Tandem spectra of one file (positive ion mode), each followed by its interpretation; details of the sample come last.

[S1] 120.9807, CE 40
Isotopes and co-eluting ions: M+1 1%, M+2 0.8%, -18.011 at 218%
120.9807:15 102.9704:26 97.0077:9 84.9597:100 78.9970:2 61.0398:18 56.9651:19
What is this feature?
Reads as inorganic or metal-containing ion. Observed at 4.1 min.

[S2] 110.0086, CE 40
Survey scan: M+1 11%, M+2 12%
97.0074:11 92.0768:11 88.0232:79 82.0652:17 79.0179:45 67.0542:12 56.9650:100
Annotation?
Formula: undetermined. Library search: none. Observed at 4.1 min.

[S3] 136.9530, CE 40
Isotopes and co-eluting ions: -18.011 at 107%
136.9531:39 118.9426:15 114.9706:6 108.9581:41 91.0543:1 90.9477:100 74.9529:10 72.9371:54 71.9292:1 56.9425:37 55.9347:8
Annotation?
Reads as inorganic or metal-containing ion. Observed at 4.2 min.

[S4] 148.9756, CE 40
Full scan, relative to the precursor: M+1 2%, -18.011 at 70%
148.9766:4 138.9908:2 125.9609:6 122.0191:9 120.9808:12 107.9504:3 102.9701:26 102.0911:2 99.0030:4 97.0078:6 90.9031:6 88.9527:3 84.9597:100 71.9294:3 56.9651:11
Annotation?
Reads as inorganic or metal-containing ion. Observed at 4.1 min.

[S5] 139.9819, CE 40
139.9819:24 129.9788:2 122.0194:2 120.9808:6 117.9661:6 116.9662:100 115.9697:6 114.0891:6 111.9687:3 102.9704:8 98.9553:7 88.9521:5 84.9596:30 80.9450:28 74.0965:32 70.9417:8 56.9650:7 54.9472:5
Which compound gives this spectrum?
Reads as inorganic or metal-containing ion. The spectrum may be mixed. Observed at 4.2 min.

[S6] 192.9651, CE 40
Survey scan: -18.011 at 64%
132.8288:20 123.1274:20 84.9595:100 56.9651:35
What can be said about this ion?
Reads as inorganic or metal-containing ion. Observed at 4.1 min.

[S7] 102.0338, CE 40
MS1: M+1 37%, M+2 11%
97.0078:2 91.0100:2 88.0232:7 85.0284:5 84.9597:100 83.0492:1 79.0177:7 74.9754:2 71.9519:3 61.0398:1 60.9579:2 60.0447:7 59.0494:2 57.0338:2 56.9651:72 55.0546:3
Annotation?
Formula: undetermined. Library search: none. Observed at 4.2 min.

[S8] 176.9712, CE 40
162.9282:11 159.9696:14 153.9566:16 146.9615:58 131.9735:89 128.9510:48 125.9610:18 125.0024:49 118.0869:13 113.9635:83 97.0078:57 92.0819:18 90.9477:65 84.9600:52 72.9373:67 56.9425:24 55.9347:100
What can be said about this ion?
Reads as inorganic or metal-containing ion. The spectrum may be mixed. Observed at 4.1 min.

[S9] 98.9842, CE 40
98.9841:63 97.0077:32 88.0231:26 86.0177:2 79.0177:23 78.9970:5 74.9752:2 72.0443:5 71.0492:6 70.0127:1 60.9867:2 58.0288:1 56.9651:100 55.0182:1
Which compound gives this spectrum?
Formula: undetermined. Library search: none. The spectrum may be mixed. Observed at 4.2 min.

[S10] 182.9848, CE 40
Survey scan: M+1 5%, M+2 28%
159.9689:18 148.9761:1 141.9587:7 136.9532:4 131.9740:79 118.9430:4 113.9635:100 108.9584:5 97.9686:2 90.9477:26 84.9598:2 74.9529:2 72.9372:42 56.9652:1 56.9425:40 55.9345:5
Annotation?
Reads as inorganic or metal-containing ion. Observed at 4.1 min.

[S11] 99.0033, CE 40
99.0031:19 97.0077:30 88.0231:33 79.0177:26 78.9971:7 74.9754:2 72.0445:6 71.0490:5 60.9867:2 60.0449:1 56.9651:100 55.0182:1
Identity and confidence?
Formula: undetermined. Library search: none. The spectrum may be mixed. Observed at 4.1 min.

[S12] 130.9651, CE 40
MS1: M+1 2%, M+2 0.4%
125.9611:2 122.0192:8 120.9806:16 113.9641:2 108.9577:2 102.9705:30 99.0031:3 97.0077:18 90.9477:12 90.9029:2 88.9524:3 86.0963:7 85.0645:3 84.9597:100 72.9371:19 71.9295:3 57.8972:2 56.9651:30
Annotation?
Reads as inorganic or metal-containing ion. Observed at 4.1 min.

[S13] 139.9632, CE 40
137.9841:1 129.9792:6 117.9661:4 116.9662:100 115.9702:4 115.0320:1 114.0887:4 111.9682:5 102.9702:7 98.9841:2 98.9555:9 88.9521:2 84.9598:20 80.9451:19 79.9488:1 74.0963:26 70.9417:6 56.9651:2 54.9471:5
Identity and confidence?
Reads as inorganic or metal-containing ion. The spectrum may be mixed. Observed at 4.2 min.

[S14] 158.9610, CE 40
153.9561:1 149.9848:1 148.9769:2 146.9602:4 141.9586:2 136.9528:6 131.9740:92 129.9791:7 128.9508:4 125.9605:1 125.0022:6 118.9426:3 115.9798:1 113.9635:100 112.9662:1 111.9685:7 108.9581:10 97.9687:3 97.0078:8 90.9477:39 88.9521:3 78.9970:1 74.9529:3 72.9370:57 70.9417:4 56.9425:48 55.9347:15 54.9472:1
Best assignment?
Reads as inorganic or metal-containing ion. Observed at 4.1 min.

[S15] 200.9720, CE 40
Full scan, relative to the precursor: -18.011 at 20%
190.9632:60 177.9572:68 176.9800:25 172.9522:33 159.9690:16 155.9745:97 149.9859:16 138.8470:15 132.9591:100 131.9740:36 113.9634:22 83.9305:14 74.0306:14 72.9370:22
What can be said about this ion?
Reads as inorganic or metal-containing ion. Observed at 4.1 min.

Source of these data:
Organism: Canis lupus familiaris
Acquired on: Thermo Q Exactive Orbitrap
This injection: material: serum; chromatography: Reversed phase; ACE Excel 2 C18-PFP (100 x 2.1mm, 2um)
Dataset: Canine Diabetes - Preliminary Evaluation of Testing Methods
